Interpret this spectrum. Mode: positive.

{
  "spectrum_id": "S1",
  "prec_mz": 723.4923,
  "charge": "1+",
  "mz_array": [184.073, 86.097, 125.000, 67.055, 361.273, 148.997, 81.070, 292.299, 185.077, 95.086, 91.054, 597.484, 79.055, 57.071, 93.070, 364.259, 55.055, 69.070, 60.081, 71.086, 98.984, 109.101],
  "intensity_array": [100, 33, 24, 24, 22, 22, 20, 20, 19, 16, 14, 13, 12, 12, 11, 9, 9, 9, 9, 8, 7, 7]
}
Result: By mass alone: 109.101 C8H13+, 95.086 C7H11+, 93.070 C7H9+, 91.054 C7H7+, 86.097 C5H12N+, 81.070 C6H9+, 79.055 C6H7+, 71.086 C5H11+, 69.070 C5H9+, 67.055 C5H7+, 60.081 C3H10N+, 57.071 C4H9+, 55.055 C4H7+. Observed at 4.9 min.

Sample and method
Sample origin: Mus musculus
Acquired on: Q Exactive Plus
Treatment: infected, benznidazole
Material: oesophagus
Health: acute Chagas disease
Time: 17 days after infection
Method: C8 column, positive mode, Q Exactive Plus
Strain: C3H/HeJ
Project: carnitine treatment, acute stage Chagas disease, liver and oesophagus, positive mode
